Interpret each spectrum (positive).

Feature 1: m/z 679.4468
mz[511.2602] = 1000 C30H40O5P+ loss of C12H24;
mz[567.3231] = 436 C34H48O5P+ loss of C8H16;
mz[439.2027] = 301 C26H32O4P+;
mz[495.2651] = 269 C30H40O4P+ loss of C12H24O;
mz[340.3569] = 212;
mz[455.1977] = 148 C26H32O5P+;
mz[493.2496] = 139 C30H38O4P+ loss of C12H26O;
mz[184.0733] = 109;
mz[549.3123] = 87 C34H46O4P+ loss of C8H18O;
mz[623.3854] = 71 C38H56O5P+ loss of C4H8;
mz[605.3746] = 57 C38H54O4P+ loss of C4H10O;
mz[383.1397] = 57 C22H24O4P+;
mz[551.3281] = 53 C34H48O4P+ loss of C8H16O;
mz[661.4383] = 34
Assignment: Ion formula probably C42H64O5P+. Eluted at 48.4 min.
Chance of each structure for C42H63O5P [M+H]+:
- CC(C)(C)c1ccc(OP(=O)(Oc2ccc(C(C)(C)C)cc2C(C)(C)C)Oc2ccc(C(C)(C)CO)cc2C(C)(C)C)c(C(C)(C)C)c1 (in silico) 0.14
- other 0.86

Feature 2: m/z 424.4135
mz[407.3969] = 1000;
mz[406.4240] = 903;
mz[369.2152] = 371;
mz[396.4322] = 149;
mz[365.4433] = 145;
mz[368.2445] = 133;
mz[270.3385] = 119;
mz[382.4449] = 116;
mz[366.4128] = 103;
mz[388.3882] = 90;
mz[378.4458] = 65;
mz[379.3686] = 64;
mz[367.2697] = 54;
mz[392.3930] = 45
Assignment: Ion formula probably C27H54NO2+. A better scan would help confirm this. Some main peaks are unassigned, so the spectrum may be mixed. Eluted at 47.4 min.

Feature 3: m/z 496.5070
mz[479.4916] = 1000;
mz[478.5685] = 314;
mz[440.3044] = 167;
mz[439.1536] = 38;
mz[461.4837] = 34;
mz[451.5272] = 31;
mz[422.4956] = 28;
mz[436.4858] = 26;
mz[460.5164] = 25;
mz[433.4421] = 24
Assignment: Ion formula C32H66NO2+; adduct and structure open. A better scan would help confirm this. Some main peaks are unassigned, so the spectrum may be mixed. Eluted at 48.5 min.

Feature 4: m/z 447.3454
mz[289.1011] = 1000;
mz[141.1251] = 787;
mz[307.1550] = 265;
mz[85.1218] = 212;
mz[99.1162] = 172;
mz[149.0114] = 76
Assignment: Ion formula probably C28H47O4+. Some main peaks are unassigned, so the spectrum may be mixed. Eluted at 47.3 min.

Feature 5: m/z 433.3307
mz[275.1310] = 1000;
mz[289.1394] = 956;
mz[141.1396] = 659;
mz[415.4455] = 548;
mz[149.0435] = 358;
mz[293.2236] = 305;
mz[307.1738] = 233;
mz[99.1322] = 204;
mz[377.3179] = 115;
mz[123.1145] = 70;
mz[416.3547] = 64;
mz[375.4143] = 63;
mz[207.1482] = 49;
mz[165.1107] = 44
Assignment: Ion formula C27H45O4+; adduct and structure open. A better scan would help confirm this. Some main peaks are unassigned, so the spectrum may be mixed. Eluted at 47.5 min.

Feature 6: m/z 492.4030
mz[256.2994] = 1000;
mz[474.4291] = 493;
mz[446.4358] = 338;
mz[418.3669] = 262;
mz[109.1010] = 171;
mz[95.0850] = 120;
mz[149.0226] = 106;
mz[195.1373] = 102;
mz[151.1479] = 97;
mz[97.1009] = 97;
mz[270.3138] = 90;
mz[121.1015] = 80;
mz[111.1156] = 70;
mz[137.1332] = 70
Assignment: By mass alone: 151.1479 C11H19+, 121.1015 C9H13+, 111.1156 C8H15+, 109.1010 C8H13+, 97.1009 C7H13+, 95.0850 C7H11+. Eluted at 47.9 min.

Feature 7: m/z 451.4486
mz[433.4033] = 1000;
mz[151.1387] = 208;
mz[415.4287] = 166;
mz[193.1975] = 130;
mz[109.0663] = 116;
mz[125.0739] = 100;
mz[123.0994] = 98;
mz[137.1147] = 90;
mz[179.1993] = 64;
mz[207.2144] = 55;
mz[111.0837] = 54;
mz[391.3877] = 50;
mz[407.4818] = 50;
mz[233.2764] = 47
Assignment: Ion formula probably C30H59O2+. A better scan would help confirm this. Some main peaks are unassigned, so the spectrum may be mixed. Eluted at 47.7 min.

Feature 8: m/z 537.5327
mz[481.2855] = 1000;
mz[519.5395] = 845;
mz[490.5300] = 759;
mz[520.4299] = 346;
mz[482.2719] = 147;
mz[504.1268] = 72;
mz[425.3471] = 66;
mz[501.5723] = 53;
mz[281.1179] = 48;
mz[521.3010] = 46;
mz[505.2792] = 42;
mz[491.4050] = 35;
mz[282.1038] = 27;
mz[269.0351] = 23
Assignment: Ion formula probably C34H69N2O2+. A better scan would help confirm this. Eluted at 48.5 min.

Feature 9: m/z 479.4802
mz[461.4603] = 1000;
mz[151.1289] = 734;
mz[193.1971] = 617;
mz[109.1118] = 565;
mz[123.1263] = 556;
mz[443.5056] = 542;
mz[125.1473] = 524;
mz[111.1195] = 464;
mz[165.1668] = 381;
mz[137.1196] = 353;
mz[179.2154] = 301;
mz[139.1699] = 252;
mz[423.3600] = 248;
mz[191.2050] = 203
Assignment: Ion formula probably C32H63O2+. A better scan would help confirm this. Some main peaks are unassigned, so the spectrum may be mixed. Eluted at 48.2 min.

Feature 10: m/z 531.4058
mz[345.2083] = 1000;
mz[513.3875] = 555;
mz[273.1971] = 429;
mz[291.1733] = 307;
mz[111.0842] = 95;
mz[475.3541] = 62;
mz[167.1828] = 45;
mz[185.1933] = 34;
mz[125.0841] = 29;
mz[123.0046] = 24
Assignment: Ion formula probably C30H59O5S+. A better scan would help confirm this. Eluted at 48.4 min.

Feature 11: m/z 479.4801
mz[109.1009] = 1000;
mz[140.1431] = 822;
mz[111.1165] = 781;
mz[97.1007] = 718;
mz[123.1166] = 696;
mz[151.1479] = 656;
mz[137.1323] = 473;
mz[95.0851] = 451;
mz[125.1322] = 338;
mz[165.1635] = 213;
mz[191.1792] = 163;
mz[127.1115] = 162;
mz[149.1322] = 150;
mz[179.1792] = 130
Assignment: By mass alone: 165.1635 C12H21+, 151.1479 C11H19+, 149.1322 C11H17+, 140.1431 C9H18N+, 137.1323 C10H17+, 125.1322 C9H17+, 123.1166 C9H15+, 111.1165 C8H15+, 109.1009 C8H13+, 97.1007 C7H13+, 95.0851 C7H11+. Eluted at 47.2 min.

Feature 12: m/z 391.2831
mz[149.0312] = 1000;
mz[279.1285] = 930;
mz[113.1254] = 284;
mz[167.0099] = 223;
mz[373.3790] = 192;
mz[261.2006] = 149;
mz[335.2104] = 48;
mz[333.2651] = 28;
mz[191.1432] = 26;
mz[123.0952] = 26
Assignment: Ion formula probably C24H39O4+. A better scan would help confirm this. Some main peaks are unassigned, so the spectrum may be mixed. Eluted at 48.4 min.

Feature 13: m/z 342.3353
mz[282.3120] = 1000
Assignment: Ion formula C21H44NO2+; adduct and structure open. Some main peaks are unassigned, so the spectrum may be mixed. Eluted at 47.2 min.

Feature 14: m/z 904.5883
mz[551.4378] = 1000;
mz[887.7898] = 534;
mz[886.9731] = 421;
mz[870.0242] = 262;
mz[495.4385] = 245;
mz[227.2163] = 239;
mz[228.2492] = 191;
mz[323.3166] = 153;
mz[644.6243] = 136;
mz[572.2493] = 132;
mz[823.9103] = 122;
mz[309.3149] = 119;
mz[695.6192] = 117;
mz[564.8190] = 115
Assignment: Ion formula probably C47H87NO13P+. Eluted at 47.8 min.

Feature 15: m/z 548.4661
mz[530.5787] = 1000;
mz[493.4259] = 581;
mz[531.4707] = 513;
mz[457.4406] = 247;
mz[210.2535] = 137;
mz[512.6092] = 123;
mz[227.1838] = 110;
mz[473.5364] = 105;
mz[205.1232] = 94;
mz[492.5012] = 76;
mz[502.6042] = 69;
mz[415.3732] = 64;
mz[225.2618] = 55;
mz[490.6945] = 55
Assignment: Ion formula probably C34H62NO4+. A better scan would help confirm this. Some main peaks are unassigned, so the spectrum may be mixed. Eluted at 47.6 min.

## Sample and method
Species: Homo sapiens
MS platform: LTQ Orbitrap Velos
Material: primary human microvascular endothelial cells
Time: 0 h
Treatment: mock infection
Extract: MPLEx chloroform phase (lipids)
Method: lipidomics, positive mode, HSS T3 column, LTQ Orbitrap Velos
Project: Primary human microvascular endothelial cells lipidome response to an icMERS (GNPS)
